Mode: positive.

dict(Spectrum="F1", PrecMz=270.2174, Z="1+", mz=[55.055,67.055,69.070,79.055,81.070,93.070,95.086,105.070,107.086,109.101,136.062,210.185,211.188,227.211], RelativeIntensity=[0.111,0.213,0.161,0.122,0.247,0.169,0.274,0.117,0.106,0.122,0.104,1.000,0.121,0.402], ion=["C4H7+","C5H7+","C5H9+","C6H7+ (loss of C8H21N3O2)","C6H9+ (loss of C8H19N3O2)","C7H9+ (loss of C7H19N3O2)","C7H11+ (loss of C7H17N3O2)","C8H9+ (loss of C6H19N3O2)","C8H11+ (loss of C6H17N3O2)","C8H13+ (loss of C6H15N3O2)","","C13H24NO+ (loss of CH4N2O)","","C13H27N2O+ (loss of HNCO)"])
Result: Likely formula C14H27N3O2 ([M+H]+, ion C14H28N3O2+). This scan alone may not settle the call. RT 2.5 min.

dict(Spectrum="F2", PrecMz=407.2038, Z="1+", mz=[67.055,79.055,81.070,84.081,91.055,93.070,95.086,105.070,123.081,221.114,353.247,371.257,405.179,407.202], RelativeIntensity=[0.104,0.117,0.186,0.192,0.106,0.124,0.134,0.119,0.156,0.103,0.158,0.116,0.110,1.000], ion=["C5H7+","C6H7+","C6H9+","C5H10N+","C7H7+","C7H9+","C7H11+","C8H9+","C8H11O+","C9H21N2S2+ (loss of C9H14O4)","","","","C18H35N2O4S2+ precursor"])
Result: Likely formula C18H34N2O4S2 ([M+H]+, ion C18H35N2O4S2+). This scan alone may not settle the call. RT 2.6 min.

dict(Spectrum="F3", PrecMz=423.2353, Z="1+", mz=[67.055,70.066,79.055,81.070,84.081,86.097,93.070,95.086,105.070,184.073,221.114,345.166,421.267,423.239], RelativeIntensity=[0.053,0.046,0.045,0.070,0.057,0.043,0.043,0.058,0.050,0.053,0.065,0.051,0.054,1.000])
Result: By mass alone: 105.070 C8H9+, 95.086 C7H11+, 93.070 C7H9+, 86.097 C5H12N+, 84.081 C5H10N+, 81.070 C6H9+, 79.055 C6H7+, 70.066 C4H8N+, 67.055 C5H7+. RT 2.6 min.

dict(Spectrum="F4", PrecMz=116.0710, mz=[70.066,71.069,72.081,114.066,116.071], RelativeIntensity=[1.000,0.049,0.363,0.090,0.224], ion=["C4H8N+ (loss of CH2O2)","","C4H10N+ (loss of CO2)","","C5H10NO2+ precursor"])
Result: Tentatively Proline, O=C(O)C1CCCN1 (C5H9NO2, [M+H]+). RT 2.5 min.
Structure candidates for C5H9NO2 [M+H]+, most likely first: Proline, O=C(O)C1CCCN1: 68%; 2-imino-3-methylbutanoic acid, CC(C)C(=N)C(=O)O: 4%; 2-(prop-1-enylamino)acetic acid, CC=CNCC(=O)O: 3%; something else: 25%

dict(Spectrum="F5", PrecMz=220.1369, Z="1+", mz=[55.055,67.055,79.055,81.070,90.055,91.055,97.102,105.070,117.070,120.081,125.096,174.091,203.109,218.211], RelativeIntensity=[0.283,0.247,0.355,0.273,0.261,0.440,0.304,1.000,0.243,0.302,0.316,0.642,0.498,0.450], ion=["C4H7+ (loss of C6H15NO2S)","C5H7+ (loss of C5H15NO2S)","C6H7+ (loss of C4H15NO2S)","C6H9+ (loss of C4H13NO2S)","C3H8NO2+ (loss of C7H14S)","C7H7+ (loss of C3H15NO2S)","C7H13+ (loss of C3H9NO2S)","C8H9+ (loss of C2H13NO2S)","C9H9+ (loss of CH13NO2S)","C8H10N+ (loss of C2H12O2S)","C8H13O+ (loss of C2H9NOS)","","",""])
Result: Tentative composition C10H22NO2S+. The call may need more than this one scan. RT 2.4 min.

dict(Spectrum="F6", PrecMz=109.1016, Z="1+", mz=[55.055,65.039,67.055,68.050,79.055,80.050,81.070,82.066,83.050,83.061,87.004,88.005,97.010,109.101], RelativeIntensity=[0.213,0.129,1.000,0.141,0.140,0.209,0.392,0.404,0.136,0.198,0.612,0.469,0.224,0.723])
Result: Tentative composition C8H13+. This scan alone may not settle the call. RT 2.5 min.

dict(Spectrum="F7", PrecMz=570.3407, Z="1+", mz=[60.081,70.066,72.081,84.081,86.097,104.107,125.000,184.073,185.077,412.209,452.240,534.319,552.329,570.340], RelativeIntensity=[0.132,0.116,0.051,0.055,0.484,0.652,0.251,1.000,0.054,0.066,0.057,0.052,0.072,0.092], ion=["C3H10N+","C4H8N+","C4H10N+","C5H10N+","C5H12N+","C5H14NO+","C2H6O4P+","C5H15NO4P+","","C17H35NO8P+ (loss of C9H18O2)","C20H39NO8P+ (loss of C6H14O2)","C26H49NO8P+ (loss of 2 H2O)","C26H51NO9P+ (loss of H2O)","C26H53NO10P+ precursor"])
Result: Tentatively the lipid LPC 18:1;O3 (C26H52NO10P, [M+H]+). RT 2.4 min.

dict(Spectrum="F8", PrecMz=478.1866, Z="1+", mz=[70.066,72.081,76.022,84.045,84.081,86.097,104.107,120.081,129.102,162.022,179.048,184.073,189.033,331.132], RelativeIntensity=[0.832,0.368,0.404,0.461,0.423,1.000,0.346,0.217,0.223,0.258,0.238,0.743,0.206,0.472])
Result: By mass alone: 120.081 C8H10N+, 104.107 C5H14NO+, 86.097 C5H12N+, 84.081 C5H10N+, 84.045 C4H6NO+, 72.081 C4H10N+, 70.066 C4H8N+. RT 2.4 min.

dict(Spectrum="F9", PrecMz=204.0872, Z="1+", mz=[60.045,84.045,86.097,94.065,103.054,105.070,111.044,112.112,126.055,129.139,131.049,138.055,188.070,204.086], RelativeIntensity=[1.000,0.163,0.188,0.141,0.097,0.099,0.641,0.143,0.149,0.136,0.382,0.137,0.106,0.117], ion=["C2H6NO+ (loss of C6H8O4)","C4H6NO+ (loss of C4H8O4)","C5H12N+ (loss of C3H2O5)","C6H8N+ (loss of C2H6O5)","","","C6H7O2+ (loss of C2H7NO3)","","C6H8NO2+ (loss of C2H6O3)","","","C7H8NO2+ (loss of CH6O3)","","C8H14NO5+ precursor"])
Result: Ion formula C8H14NO5+; adduct and structure open. This scan alone may not settle the call. RT 2.4 min.
Structure candidates for C8H15NO6 [M+H-H2O]+, most likely first: N-Acetyl-glucopyranosylamine, CC(=O)NC1OC(CO)C(O)C(O)C1O: 8%; N-acetylglucosamine, CC(=O)NC1C(O)OC(CO)C(O)C1O: 3%; something else: 89%

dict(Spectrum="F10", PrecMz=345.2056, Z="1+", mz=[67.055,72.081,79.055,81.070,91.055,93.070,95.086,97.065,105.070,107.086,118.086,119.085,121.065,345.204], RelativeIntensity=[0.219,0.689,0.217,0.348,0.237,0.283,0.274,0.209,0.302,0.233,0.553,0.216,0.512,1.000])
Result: By mass alone: 119.085 C9H11+, 118.086 C5H12NO2+, 107.086 C8H11+, 105.070 C8H9+, 97.065 C6H9O+, 95.086 C7H11+, 93.070 C7H9+, 91.055 C7H7+, 81.070 C6H9+, 79.055 C6H7+, 72.081 C4H10N+, 67.055 C5H7+. RT 2.6 min.

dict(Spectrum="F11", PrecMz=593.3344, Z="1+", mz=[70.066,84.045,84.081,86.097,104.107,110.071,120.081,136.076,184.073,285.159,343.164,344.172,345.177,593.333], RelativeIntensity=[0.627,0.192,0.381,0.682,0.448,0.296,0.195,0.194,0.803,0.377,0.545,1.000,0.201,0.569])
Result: By mass alone: 120.081 C8H10N+, 110.071 C5H8N3+, 104.107 C5H14NO+, 86.097 C5H12N+, 84.081 C5H10N+, 84.045 C4H6NO+, 70.066 C4H8N+. RT 2.5 min.

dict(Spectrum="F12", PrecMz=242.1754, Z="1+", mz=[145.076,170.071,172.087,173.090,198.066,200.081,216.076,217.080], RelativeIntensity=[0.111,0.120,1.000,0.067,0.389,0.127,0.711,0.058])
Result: Tentative composition C13H24NO3+. This scan alone may not settle the call. Much of the strong signal is not assigned to this ion. RT 2.4 min.

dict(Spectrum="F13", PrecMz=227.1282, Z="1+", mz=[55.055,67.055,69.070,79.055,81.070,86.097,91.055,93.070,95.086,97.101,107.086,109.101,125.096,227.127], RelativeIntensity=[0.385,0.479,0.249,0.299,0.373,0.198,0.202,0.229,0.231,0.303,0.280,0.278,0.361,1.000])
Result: Losses from the precursor: C5H8O4 to 95.086, C6H10O4 to 81.070. By mass alone: 109.101 C8H13+, 107.086 C8H11+, 97.101 C7H13+, 95.086 C7H11+, 93.070 C7H9+, 91.055 C7H7+, 86.097 C5H12N+, 81.070 C6H9+, 79.055 C6H7+, 69.070 C5H9+, 67.055 C5H7+, 55.055 C4H7+. RT 2.4 min.

dict(Spectrum="F14", PrecMz=215.1284, Z="1+", mz=[67.055,69.070,71.050,81.070,95.086,109.101,110.105,127.112,133.101,135.117,173.117,197.117,198.112,198.149], RelativeIntensity=[0.109,0.160,0.069,0.066,0.066,1.000,0.091,0.415,0.058,0.080,0.078,0.093,0.065,0.282], ion=["C5H7+ (loss of C6H12O4)","C5H9+ (loss of C6H10O4)","C4H7O+ (loss of C7H12O3)","C6H9+ (loss of C5H10O4)","C7H11+ (loss of C4H8O4)","C8H13+ (loss of C3H6O4)","","C8H15O+ (loss of C3H4O3)","C10H13+ (loss of CH6O4)","C10H15+ (loss of CH4O4)","C9H17O3+ (loss of C2H2O)","C11H17O3+ (loss of H2O)","",""])
Result: Likely formula C11H18O4 ([M+H]+, ion C11H19O4+). RT 2.4 min.

dict(Spectrum="F15", PrecMz=393.2250, Z="1+", mz=[57.071,67.055,71.086,79.055,81.070,91.055,105.070,110.071,136.062,149.023,150.027,375.214,376.217,393.224], RelativeIntensity=[0.040,0.028,0.036,0.029,0.034,0.032,0.028,0.060,0.071,0.296,0.035,0.149,0.037,1.000], ion=["C4H9+","C5H7+","C5H11+","C6H7+","C6H9+","C7H7+","C8H9+","","","C8H5O3+","","C20H32NaO5+ (loss of H2O)","","C20H34NaO6+ precursor"])
Result: Tentative composition C20H34NaO6+. RT 2.5 min.

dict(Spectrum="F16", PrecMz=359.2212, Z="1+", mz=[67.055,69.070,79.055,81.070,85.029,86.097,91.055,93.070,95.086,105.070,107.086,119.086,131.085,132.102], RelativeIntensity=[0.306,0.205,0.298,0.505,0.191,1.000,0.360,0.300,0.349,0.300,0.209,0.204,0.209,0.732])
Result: By mass alone: 131.085 C10H11+, 119.086 C9H11+, 107.086 C8H11+, 105.070 C8H9+, 95.086 C7H11+, 93.070 C7H9+, 91.055 C7H7+, 86.097 C5H12N+, 85.029 C4H5O2+, 81.070 C6H9+, 79.055 C6H7+, 69.070 C5H9+, 67.055 C5H7+. RT 2.6 min.

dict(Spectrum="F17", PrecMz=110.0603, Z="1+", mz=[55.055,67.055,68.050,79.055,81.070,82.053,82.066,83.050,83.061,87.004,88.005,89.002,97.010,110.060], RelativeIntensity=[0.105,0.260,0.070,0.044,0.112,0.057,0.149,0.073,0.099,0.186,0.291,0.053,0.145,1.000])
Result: Ion formula C6H8NO+; adduct and structure open. This scan alone may not settle the call. RT 2.6 min.

dict(Spectrum="F18", PrecMz=552.3300, Z="1+", mz=[60.081,86.097,104.107,125.000,184.073,185.077,534.319,552.329], RelativeIntensity=[0.104,0.382,0.410,0.250,1.000,0.046,0.069,0.077], ion=["C3H10N+","C5H12N+","C5H14NO+","C2H6O4P+","C5H15NO4P+","","C26H49NO8P+ (loss of H2O)","C26H51NO9P+ precursor"])
Result: Tentatively the lipid LPC 18:2;O2 (C26H50NO9P, [M+H]+). RT 2.6 min.

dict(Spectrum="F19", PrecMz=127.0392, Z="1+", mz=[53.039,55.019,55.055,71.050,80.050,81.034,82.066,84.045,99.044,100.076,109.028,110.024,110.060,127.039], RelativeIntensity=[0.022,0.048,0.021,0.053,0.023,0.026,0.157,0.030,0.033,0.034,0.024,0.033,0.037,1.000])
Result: Ion formula C6H7O3+; adduct and structure open. RT 2.5 min.

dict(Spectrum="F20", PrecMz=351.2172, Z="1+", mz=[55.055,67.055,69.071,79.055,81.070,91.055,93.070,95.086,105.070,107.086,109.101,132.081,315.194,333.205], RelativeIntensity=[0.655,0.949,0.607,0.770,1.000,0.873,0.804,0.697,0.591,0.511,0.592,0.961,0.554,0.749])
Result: By mass alone: 132.081 C9H10N+, 109.101 C8H13+, 107.086 C8H11+, 105.070 C8H9+, 95.086 C7H11+, 93.070 C7H9+, 91.055 C7H7+, 81.070 C6H9+, 79.055 C6H7+, 69.071 C5H9+, 67.055 C5H7+, 55.055 C4H7+. Tentative formulas, best first: C21H27N4O+ (90% of fragment height). RT 2.4 min.

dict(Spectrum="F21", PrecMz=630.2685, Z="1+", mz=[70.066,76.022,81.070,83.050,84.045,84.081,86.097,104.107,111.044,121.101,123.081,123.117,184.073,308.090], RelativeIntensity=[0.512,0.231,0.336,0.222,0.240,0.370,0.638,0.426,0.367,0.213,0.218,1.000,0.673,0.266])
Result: By mass alone: 123.117 C9H15+, 121.101 C9H13+, 104.107 C5H14NO+, 86.097 C5H12N+, 84.081 C5H10N+, 84.045 C4H6NO+, 83.050 C5H7O+, 81.070 C6H9+, 70.066 C4H8N+. RT 2.5 min.

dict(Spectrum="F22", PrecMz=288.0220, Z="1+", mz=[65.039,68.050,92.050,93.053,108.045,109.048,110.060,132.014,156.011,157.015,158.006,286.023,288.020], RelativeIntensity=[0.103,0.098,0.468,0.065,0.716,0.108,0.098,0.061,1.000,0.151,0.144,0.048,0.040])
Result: By mass alone: 108.045 C6H6NO+, 68.050 C4H6N+, 65.039 C5H5+. RT 2.4 min.

dict(Spectrum="F23", PrecMz=232.0972, Z="1+", mz=[67.055,69.070,81.070,91.055,93.070,105.070,109.101,130.065,158.060,186.091,201.115,204.102,216.139,232.096], RelativeIntensity=[0.128,0.138,0.145,0.210,0.155,0.128,0.234,0.151,0.253,0.266,0.205,1.000,0.263,0.706], ion=["C5H7+ (loss of C8H7NO3)","C5H9+ (loss of C8H5NO3)","C6H9+ (loss of C7H5NO3)","C7H7+ (loss of C6H7NO3)","C7H9+ (loss of C6H5NO3)","C8H9+ (loss of C5H5NO3)","","C9H8N+ (loss of C4H6O3)","C10H8NO+ (loss of C3H6O2)","C12H12NO+ (loss of CH2O2)","","C12H14NO2+ (loss of CO)","","C13H14NO3+ precursor"])
Result: Tentative composition C13H14NO3+. The call may need more than this one scan. RT 2.4 min.

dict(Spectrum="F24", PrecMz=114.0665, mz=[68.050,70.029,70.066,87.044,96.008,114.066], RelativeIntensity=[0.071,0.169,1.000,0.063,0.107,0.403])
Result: Likely formula C4H7N3O ([M+H]+, ion C4H8N3O+). RT 2.5 min.

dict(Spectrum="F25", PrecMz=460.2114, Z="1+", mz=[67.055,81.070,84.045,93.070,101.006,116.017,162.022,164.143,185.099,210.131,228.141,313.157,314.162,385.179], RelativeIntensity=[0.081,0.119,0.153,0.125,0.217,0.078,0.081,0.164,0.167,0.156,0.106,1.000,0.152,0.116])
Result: By mass alone: 164.143 C11H18N+, 93.070 C7H9+, 84.045 C4H6NO+, 81.070 C6H9+, 67.055 C5H7+. Tentative formulas, best first: C20H34N3O7S+ (97% of fragment height). RT 2.5 min.

dict(Spectrum="F26", PrecMz=197.1173, Z="1+", mz=[55.055,67.055,69.070,71.050,81.070,83.086,91.055,93.070,95.086,107.086,109.101,110.105,127.112], RelativeIntensity=[0.056,0.128,0.153,0.044,0.091,0.057,0.045,0.047,0.063,0.041,1.000,0.081,0.203], ion=["C4H7+ (loss of C7H10O3)","C5H7+ (loss of C6H10O3)","C5H9+ (loss of C6H8O3)","C4H7O+ (loss of C7H10O2)","C6H9+ (loss of C5H8O3)","C6H11+ (loss of C5H6O3)","C7H7+ (loss of C4H10O3)","C7H9+ (loss of C4H8O3)","C7H11+ (loss of C4H6O3)","C8H11+ (loss of C3H6O3)","C8H13+ (loss of C3H4O3)","","C8H15O+ (loss of C3H2O2)"])
Result: Tentative composition C11H17O3+. This scan alone may not settle the call. RT 2.6 min.

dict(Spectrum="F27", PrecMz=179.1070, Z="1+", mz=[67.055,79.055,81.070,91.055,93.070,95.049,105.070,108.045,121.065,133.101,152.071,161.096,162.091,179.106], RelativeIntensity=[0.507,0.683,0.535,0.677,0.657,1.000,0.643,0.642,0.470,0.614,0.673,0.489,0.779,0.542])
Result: Losses from the precursor: CH2O2 to 133.101. By mass alone: 133.101 C10H13+, 108.045 C6H6NO+, 105.070 C8H9+, 95.049 C6H7O+, 93.070 C7H9+, 91.055 C7H7+, 81.070 C6H9+, 79.055 C6H7+, 67.055 C5H7+. RT 2.5 min.

dict(Spectrum="F28", PrecMz=502.2230, Z="1+", mz=[67.055,70.066,72.081,76.022,81.034,84.045,84.081,86.097,116.017,117.070,130.050,162.022,179.048,308.090], RelativeIntensity=[0.353,0.769,0.308,0.930,0.235,0.517,0.403,0.638,0.248,0.288,0.222,0.424,1.000,0.841], ion=["C5H7+","C4H8N+","C4H10N+","C2H6NS+","C5H5O+","C4H6NO+","C5H10N+","C5H12N+","C4H6NOS+","C9H9+","C5H8NO3+","C5H8NO3S+","C5H11N2O3S+",""])
Result: Tentative composition C22H36N3O8S+. RT 2.4 min.

dict(Spectrum="F29", PrecMz=436.2126, Z="1+", mz=[69.070,76.022,84.045,116.017,127.112,130.050,159.084,160.087,162.022,179.048,287.142,288.145,290.141,307.169], RelativeIntensity=[0.860,0.814,0.625,0.502,0.321,0.542,1.000,0.386,0.966,0.368,0.532,0.510,0.562,0.393], ion=["C5H9+","C2H6NS+","C4H6NO+","C4H6NOS+","C8H15O+","C5H8NO3+","C8H15OS+","","C5H8NO3S+","C5H11N2O3S+","C13H23N2O3S+ (loss of C5H11NO4)","C13H22NO6+ (loss of C5H12N2OS)","","C13H27N2O4S+ (loss of C5H7NO3)"])
Result: Tentative composition C18H34N3O7S+. This scan alone may not settle the call. RT 2.4 min.

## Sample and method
Sample origin: Mus musculus
Mass spectrometer: Q Exactive Plus
Preparation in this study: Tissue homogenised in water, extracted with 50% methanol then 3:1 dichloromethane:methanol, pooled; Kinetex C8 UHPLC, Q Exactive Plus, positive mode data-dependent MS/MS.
Health: acute Chagas disease
Material: liver
Treatment: infected, carnitine
Strain: C3H/HeJ
Time: 17 days after infection
Method: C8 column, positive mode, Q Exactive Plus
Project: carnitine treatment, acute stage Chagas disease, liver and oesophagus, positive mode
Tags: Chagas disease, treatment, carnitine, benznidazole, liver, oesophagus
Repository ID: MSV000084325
